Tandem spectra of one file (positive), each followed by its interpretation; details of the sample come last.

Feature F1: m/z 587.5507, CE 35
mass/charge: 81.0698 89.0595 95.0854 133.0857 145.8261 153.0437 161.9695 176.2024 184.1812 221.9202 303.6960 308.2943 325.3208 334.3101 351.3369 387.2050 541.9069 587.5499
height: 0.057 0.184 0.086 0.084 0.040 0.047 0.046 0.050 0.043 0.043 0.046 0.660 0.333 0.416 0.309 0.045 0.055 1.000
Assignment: Likely formula C38H70N2O2 ([M+H]+, ion C38H71N2O2+). RT = 6.2 min.
Fragment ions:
- m/z 587.5499 C38H71N2O2+ (precursor)
- m/z 351.3369 C22H43N2O+
- m/z 334.3101 C22H40NO+
- m/z 325.3208 C20H41N2O+
- m/z 308.2943 C20H38NO+
- m/z 95.0854 C7H11+
- m/z 81.0698 C6H9+
Structure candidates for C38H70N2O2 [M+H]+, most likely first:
- CCCCCC=CCC=CCCCCCCCC(=O)NCCCCNC(=O)CCCCCCCC=CCCCCCC (in silico) 0.13
- CCCCCC=CCC=CCCCCCCCC(=O)NCCNC(=O)CCCCCCCC=CCCCCCCCC 0.05
- other 0.82

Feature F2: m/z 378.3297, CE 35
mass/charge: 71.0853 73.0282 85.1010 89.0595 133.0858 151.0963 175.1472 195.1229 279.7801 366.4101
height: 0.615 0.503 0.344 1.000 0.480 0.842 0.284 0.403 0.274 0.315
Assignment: Ion formula probably C21H45O5+. The selected precursor is its M+1 isotope peak. The spectrum may be mixed. RT = 6.2 min

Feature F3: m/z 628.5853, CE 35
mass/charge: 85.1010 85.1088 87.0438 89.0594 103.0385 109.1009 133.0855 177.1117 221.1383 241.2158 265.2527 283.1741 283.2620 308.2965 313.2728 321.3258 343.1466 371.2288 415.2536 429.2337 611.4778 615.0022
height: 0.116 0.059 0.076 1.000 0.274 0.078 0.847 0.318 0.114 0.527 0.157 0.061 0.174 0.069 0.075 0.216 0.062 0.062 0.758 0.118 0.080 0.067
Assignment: Ion formula probably C38H78NO5+. The spectrum may be mixed. RT = 6.3 min.
Fragment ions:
- m/z 313.2728 C19H37O3+
- m/z 283.2620 C18H35O2+
- m/z 265.2527 C18H33O+
- m/z 241.2158 C15H29O2+
- m/z 109.1009 C8H13+
- m/z 103.0385 C4H7O3+
- m/z 87.0438 C4H7O2+
- m/z 85.1010 C6H13+

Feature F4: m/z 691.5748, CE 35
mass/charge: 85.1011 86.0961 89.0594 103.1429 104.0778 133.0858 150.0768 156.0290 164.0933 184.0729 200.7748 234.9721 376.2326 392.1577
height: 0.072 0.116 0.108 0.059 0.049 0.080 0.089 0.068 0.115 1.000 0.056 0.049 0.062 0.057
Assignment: Likely formula C38H79N2O6P ([M+H]+, ion C38H80N2O6P+). Class: Sphingolipids. A better scan would help confirm this. The spectrum may be mixed. RT = 6.3 min.
Fragment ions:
- m/z 184.0729 C5H15NO4P+
- m/z 164.0933 C9H12N2O+•
- m/z 86.0961 C5H12N+
- m/z 85.1011 C6H13+

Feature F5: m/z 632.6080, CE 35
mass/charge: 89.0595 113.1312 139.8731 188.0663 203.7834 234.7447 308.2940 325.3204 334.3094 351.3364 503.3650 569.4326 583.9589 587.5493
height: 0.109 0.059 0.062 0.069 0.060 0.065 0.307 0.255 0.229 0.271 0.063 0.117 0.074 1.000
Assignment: Precursor loses C2H7N to 587.5493. Fragments with one fitting formula: 89.0595 C4H9O2+. Candidate ion formulas, none certain: C40H78N3O2+ (score 0.34, explains 62%). RT = 6.3 min

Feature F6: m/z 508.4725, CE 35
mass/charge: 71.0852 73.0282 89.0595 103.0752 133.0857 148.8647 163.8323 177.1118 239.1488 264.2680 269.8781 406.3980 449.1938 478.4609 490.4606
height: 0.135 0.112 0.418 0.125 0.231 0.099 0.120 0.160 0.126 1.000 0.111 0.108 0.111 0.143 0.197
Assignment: Fragments with one fitting formula: 103.0752 C5H11O2+, 89.0595 C4H9O2+, 73.0282 C3H5O2+, 71.0852 C5H11+. The spectrum may be mixed. RT = 6.3 min

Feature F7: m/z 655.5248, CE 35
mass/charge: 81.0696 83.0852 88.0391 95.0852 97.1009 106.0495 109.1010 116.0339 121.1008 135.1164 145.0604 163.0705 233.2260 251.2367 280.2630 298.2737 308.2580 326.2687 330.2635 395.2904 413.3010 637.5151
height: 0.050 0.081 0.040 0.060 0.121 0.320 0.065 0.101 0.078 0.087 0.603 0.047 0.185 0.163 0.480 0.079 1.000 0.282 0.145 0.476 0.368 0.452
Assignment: Likely formula C37H70N2O7 ([M+H]+, ion C37H71N2O7+). Class: Carboxylic acids and derivatives. RT = 6.4 min.
Fragment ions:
- m/z 637.5151 C37H69N2O6+ (H2O lost)
- m/z 413.3010 C22H41N2O5+
- m/z 395.2904 C22H39N2O4+
- m/z 330.2635 C18H36NO4+
- m/z 326.2687 C19H36NO3+
- m/z 308.2580 C19H34NO2+
- m/z 298.2737 C18H36NO2+
- m/z 280.2630 C18H34NO+
- m/z 251.2367 C17H31O+
- m/z 233.2260 C17H29+
- m/z 163.0705 C5H11N2O4+
- m/z 145.0604 C5H9N2O3+
- m/z 135.1164 C10H15+
- m/z 121.1008 C9H13+
- m/z 116.0339 C4H6NO3+
- m/z 109.1010 C8H13+
- m/z 106.0495 C3H8NO3+
- m/z 97.1009 C7H13+
- m/z 95.0852 C7H11+
- m/z 83.0852 C6H11+
- m/z 81.0696 C6H9+
Structure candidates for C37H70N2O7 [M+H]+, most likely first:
- CC(C)CCCCCCCCCCCC(=O)OC(CCCCCCCCCCCC(C)C)CC(=O)NCC(=O)NC(CO)C(=O)O 0.30
- NAGlySer 15:0/17:0, CCCCCCCCCCCCCCC(=O)OC(CCCCCCCC)CCCCCCCC(=O)NCC(=O)NC(CO)C(=O)O 0.13
- other 0.57

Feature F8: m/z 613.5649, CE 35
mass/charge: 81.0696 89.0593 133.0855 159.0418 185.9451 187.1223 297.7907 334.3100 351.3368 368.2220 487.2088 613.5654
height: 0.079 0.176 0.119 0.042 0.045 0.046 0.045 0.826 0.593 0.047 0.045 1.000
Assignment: Likely formula C40H72N2O2 ([M+H]+, ion C40H73N2O2+). RT = 6.4 min.
Fragment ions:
- m/z 613.5654 C40H73N2O2+ (precursor)
- m/z 351.3368 C22H43N2O+
- m/z 334.3100 C22H40NO+
- m/z 187.1223 C12H15N2+
- m/z 81.0696 C6H9+
Structure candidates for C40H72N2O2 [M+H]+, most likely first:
- CCCCCC=CCC=CCCCCCCCC(=O)NCC(C)CNC(=O)CCCCCCCC=CCC=CCCCCC 0.25
- CCCCCC=CCC=CCCCCCCCC(=O)NCCCCNC(=O)CCCCCCCC=CCC=CCCCCC 0.25
- other 0.50

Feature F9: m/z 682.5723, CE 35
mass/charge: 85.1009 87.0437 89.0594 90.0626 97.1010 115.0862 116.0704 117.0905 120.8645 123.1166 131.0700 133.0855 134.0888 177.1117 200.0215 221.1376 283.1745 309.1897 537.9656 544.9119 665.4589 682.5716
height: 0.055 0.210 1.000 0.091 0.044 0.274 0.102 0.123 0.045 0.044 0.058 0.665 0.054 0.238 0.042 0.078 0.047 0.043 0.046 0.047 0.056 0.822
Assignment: Fragments with one fitting formula: 131.0700 C6H11O3+, 117.0905 C6H13O2+, 116.0704 C5H10NO2+, 115.0862 C5H11N2O+, 89.0594 C4H9O2+, 87.0437 C4H7O2+, 85.1009 C6H13+. The spectrum may be mixed. RT = 6.5 min

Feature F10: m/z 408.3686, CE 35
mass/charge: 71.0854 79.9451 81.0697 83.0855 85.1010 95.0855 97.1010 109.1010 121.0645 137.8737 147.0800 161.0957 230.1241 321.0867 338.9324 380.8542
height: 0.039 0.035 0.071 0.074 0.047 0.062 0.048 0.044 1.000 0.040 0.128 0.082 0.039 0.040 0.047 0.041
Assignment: Fragments with one fitting formula: 121.0645 C8H9O+, 95.0855 C7H11+, 83.0855 C6H11+, 81.0697 C6H9+. RT = 6.5 min

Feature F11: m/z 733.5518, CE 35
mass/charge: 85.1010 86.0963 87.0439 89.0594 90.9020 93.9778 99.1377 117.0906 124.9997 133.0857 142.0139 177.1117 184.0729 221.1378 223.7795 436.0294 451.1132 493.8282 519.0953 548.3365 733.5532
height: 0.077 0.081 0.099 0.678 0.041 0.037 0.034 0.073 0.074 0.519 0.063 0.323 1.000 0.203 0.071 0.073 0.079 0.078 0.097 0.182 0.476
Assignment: Fragments with one fitting formula: 117.0906 C6H13O2+, 89.0594 C4H9O2+, 87.0439 C4H7O2+, 86.0963 C5H12N+, 85.1010 C6H13+. The spectrum may be mixed. RT = 6.5 min

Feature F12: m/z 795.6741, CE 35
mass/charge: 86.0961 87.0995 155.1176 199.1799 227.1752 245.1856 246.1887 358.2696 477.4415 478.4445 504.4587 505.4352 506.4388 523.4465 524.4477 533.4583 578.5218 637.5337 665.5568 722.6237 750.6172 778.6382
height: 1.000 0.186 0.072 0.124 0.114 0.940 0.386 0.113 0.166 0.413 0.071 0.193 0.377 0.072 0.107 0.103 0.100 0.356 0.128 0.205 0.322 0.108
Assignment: Precursor loses C2H7N to 750.6172. Fragments with one fitting formula: 155.1176 C8H15N2O+, 86.0961 C5H12N+. RT = 6.5 min

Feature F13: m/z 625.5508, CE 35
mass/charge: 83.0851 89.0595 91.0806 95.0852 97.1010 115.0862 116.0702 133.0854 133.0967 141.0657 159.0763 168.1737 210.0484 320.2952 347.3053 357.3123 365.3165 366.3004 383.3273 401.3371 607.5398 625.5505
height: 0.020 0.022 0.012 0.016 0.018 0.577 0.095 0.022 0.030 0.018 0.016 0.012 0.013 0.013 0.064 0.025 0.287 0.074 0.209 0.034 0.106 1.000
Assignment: Likely formula C37H72N2O5 ([M+H]+, ion C37H73N2O5+). Class: Carboxylic acids and derivatives. RT = 6.5 min.
Fragment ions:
- m/z 625.5505 C37H73N2O5+ (precursor)
- m/z 607.5398 C37H71N2O4+ (H2O lost)
- m/z 401.3371 C22H45N2O4+
- m/z 366.3004 C22H40NO3+
- m/z 116.0702 C5H10NO2+
- m/z 115.0862 C5H11N2O+
Structure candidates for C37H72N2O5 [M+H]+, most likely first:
- Ornithine-containing lipid, CC(C)CCCCCCCCCCCC(=O)OC(CCCCCCCCCCCC(C)C)CC(=O)NC(CCCN)C(=O)O 0.13
- other 0.87

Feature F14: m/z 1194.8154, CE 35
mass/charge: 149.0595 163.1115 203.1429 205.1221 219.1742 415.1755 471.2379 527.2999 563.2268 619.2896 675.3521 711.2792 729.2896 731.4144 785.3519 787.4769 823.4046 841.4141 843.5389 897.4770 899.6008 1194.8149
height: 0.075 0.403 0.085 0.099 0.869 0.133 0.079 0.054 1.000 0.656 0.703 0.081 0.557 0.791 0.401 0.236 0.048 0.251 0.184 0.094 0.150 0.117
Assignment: Ion formula probably C73H112NO12+. Another ion of the same compound would help confirm this. RT = 6.5 min.
Fragment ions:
- m/z 1194.8149 C73H112NO12+ (precursor)
- m/z 899.6008 C56H83O9+
- m/z 897.4770 C53H69O12+
- m/z 843.5389 C52H75O9+
- m/z 841.4141 C49H61O12+
- m/z 787.4769 C48H67O9+
- m/z 785.3519 C45H53O12+
- m/z 731.4144 C44H59O9+
- m/z 729.2896 C41H45O12+
- m/z 675.3521 C40H51O9+
- m/z 471.2379 C27H35O7+
- m/z 415.1755 C26H25NO4+•
- m/z 219.1742 C15H23O+
- m/z 205.1221 C13H17O2+
- m/z 203.1429 C14H19O+
- m/z 163.1115 C11H15O+
- m/z 149.0595 C9H9O2+

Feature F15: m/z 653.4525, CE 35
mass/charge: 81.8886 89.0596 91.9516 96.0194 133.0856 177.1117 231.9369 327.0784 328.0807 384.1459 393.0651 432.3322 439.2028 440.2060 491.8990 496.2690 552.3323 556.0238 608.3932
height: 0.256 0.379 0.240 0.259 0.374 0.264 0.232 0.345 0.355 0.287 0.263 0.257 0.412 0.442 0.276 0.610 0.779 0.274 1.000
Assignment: Precursor loses C2H7N to 608.3932. Fragments with one fitting formula: 89.0596 C4H9O2+. RT = 6.6 min

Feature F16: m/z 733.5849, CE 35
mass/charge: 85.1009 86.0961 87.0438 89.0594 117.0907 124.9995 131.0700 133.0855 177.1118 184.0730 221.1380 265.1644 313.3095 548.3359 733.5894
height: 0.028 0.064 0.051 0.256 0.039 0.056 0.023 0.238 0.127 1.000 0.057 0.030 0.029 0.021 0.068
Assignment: Tentatively the lipid SM 35:1;O3 (C40H81N2O7P, [M+H]+). The spectrum may be mixed. RT = 6.6 min.
Fragment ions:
- m/z 733.5894 C40H82N2O7P+ (precursor)
- m/z 184.0730 C5H15NO4P+
- m/z 124.9995 C2H6O4P+
- m/z 87.0438 C4H7O2+
- m/z 86.0961 C5H12N+

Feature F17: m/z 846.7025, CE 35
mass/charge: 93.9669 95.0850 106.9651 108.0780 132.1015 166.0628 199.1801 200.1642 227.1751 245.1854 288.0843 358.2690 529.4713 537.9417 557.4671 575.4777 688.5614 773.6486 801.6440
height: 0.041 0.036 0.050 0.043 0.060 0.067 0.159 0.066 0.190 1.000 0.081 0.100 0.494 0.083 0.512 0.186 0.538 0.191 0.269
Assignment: Precursor loses C2H7N to 801.6440. Fragments with one fitting formula: 132.1015 C6H14NO2+. RT = 6.6 min

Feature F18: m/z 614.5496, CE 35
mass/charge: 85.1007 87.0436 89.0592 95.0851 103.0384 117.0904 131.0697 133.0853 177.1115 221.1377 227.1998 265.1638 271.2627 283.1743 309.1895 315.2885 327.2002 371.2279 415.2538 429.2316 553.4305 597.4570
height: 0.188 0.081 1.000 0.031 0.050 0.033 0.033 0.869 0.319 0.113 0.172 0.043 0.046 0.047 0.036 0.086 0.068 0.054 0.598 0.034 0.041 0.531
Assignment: Fragments with one fitting formula: 89.0592 C4H9O2+, 87.0436 C4H7O2+, 85.1007 C6H13+. The spectrum may be mixed. RT = 6.6 min

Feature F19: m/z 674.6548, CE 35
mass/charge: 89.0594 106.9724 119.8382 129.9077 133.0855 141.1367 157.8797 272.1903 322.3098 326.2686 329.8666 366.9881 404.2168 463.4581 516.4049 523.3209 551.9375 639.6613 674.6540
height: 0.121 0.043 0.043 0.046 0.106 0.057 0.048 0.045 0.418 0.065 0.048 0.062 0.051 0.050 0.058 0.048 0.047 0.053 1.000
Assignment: [M+H]+ of C43H83N3O2; a weak lead is CCCCCCCCC=CCCCCCCCC(=O)NCCCN(C)CCCNC(=O)CCCCCCCC=CCCCCCCCC or something close to it. The spectrum may be mixed. RT = 6.7 min

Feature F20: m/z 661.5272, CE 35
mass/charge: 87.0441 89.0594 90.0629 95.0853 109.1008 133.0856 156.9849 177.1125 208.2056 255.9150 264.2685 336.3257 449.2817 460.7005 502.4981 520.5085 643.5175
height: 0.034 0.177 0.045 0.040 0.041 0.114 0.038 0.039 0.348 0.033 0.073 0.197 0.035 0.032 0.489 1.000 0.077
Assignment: Tentatively the lipid PE-Cer 34:1;O2 (C36H73N2O6P, [M+H]+). The spectrum may be mixed. RT = 6.7 min.
Fragment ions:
- m/z 643.5175 C36H72N2O5P+ (H2O lost)
- m/z 520.5085 C34H66NO2+
- m/z 502.4981 C34H64NO+
- m/z 336.3257 C22H42NO+
- m/z 264.2685 C18H34N+
- m/z 208.2056 C14H26N+
- m/z 109.1008 C8H13+

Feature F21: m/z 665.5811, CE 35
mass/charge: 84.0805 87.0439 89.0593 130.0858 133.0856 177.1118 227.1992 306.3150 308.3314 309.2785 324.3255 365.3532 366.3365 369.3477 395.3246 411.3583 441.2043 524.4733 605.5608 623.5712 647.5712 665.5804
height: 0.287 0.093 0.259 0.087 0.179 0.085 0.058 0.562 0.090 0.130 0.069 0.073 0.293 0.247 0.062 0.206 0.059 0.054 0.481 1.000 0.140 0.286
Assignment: Precursor loses C2H2O to 623.5712, C2H4O2 to 605.5608. Fragments with one fitting formula: 130.0858 C6H12NO2+, 89.0593 C4H9O2+, 87.0439 C4H7O2+, 84.0805 C5H10N+. The spectrum may be mixed. RT = 6.7 min

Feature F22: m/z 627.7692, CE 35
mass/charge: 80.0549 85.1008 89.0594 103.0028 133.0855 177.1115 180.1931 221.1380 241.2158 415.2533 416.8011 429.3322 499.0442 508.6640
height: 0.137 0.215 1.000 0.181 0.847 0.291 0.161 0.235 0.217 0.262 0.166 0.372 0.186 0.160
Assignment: Fragments with one fitting formula: 103.0028 C3H3O4+, 89.0594 C4H9O2+, 85.1008 C6H13+. The spectrum may be mixed. RT = 6.8 min

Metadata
Organism: Homo sapiens
Instrument: Obitrap ID-X Tribrid
Method: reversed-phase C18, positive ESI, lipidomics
Clinical group: deceased body donor
Material: tibial bone
Decomposition stage: Skeletonised
Time: 219 days post-mortem
Dataset: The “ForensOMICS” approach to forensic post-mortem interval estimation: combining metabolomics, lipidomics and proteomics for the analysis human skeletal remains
